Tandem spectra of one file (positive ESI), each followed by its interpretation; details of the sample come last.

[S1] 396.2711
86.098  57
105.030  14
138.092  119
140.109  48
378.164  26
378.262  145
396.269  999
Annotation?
Precursor loses H2O to 378.262. Tentative formulas, best first: C22H38NO5+ 0.73; C20H39NNaO5+ 0.22. Top candidate: [M+H]+ of C22H37NO5. Under C22H38NO5+: fragment formulas: 378.262 C22H36NO4+, 138.092 C8H12NO+, 86.098 C5H12N+. Retention 19.1 min.

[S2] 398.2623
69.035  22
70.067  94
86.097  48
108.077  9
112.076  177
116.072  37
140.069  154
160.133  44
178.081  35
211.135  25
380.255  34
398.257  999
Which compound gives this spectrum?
By mass alone: 112.076 C6H10NO+, 86.097 C5H12N+. Retention 18.9 min.

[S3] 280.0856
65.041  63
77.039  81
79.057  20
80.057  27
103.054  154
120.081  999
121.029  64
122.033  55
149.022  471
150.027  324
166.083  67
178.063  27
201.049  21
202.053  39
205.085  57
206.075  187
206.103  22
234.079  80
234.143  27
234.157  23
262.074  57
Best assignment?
By mass alone: 120.081 C8H10N+, 103.054 C8H7+, 77.039 C6H5+. Retention 18.9 min.

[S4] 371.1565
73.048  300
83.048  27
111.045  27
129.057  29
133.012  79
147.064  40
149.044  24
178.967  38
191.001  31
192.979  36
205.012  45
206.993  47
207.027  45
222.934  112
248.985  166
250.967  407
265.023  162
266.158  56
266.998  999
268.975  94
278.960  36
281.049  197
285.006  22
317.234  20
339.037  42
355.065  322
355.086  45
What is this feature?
Likely siloxane background ion. Confidence 0.95. Retention 19.0 min.

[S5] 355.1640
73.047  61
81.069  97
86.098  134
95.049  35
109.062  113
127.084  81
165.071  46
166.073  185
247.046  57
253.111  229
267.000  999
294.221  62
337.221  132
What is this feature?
By mass alone: 86.098 C5H12N+, 81.069 C6H9+. Retention 19.0 min.

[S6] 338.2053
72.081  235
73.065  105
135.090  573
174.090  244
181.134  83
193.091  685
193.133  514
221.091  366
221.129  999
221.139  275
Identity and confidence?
By mass alone: 73.065 C4H9O+, 72.081 C4H10N+. Retention 19.2 min.

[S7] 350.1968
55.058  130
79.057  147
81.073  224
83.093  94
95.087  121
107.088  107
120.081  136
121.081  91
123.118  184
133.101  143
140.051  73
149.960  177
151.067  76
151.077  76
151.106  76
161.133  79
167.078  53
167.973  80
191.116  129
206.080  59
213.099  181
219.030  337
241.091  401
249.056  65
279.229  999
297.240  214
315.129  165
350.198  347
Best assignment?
By mass alone: 161.133 C12H17+, 133.101 C10H13+, 123.118 C9H15+, 120.081 C8H10N+. Retention 19.2 min.

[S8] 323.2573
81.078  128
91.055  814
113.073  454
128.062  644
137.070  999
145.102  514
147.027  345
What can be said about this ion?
By mass alone: 91.055 C7H7+. Retention 18.8 min.

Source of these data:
Source given for the study: vinegar
MS platform: Agilent 5977B,  TripleTOF5600
Material: commercial vinegar
Study: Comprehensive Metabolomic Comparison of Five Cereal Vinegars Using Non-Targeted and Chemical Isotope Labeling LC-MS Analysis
